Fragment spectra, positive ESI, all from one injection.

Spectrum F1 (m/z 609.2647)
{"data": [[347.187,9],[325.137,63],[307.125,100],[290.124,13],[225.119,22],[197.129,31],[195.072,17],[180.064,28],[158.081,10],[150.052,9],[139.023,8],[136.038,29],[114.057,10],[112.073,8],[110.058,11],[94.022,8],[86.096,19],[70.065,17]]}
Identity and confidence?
Small ions: 86.096 C5H12N+, 70.065 C4H8N+. Commonly read as 86.096 (leucine or isoleucine immonium), 70.065 (proline immonium), though other structures fit. tR 3.0 min.

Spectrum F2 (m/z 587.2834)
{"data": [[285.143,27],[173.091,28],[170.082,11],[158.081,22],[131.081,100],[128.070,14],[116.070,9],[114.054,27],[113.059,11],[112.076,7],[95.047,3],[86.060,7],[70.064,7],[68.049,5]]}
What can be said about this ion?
Small ions: 173.091 C7H13N2O3+, 170.082 C8H12NO3+, 116.070 C5H10NO2+, 114.054 C5H8NO2+, 112.076 C6H10NO+, 86.060 C4H8NO+, 70.064 C4H8N+. tR 3.0 min.

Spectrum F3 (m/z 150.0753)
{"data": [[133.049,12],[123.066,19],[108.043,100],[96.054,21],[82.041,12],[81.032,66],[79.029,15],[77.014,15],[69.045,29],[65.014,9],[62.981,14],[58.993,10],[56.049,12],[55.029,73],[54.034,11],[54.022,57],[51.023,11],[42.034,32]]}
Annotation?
Neutral losses: NH3 to 133.049. Small ions: 69.045 C3H5N2+, 56.049 C3H6N+, 55.029 C2H3N2+, 42.034 C2H4N+. tR 3.0 min.

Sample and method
Sample origin: Penicillium atrosanguineum
MS platform: 6545 Q-TOF LC/MS
Preparation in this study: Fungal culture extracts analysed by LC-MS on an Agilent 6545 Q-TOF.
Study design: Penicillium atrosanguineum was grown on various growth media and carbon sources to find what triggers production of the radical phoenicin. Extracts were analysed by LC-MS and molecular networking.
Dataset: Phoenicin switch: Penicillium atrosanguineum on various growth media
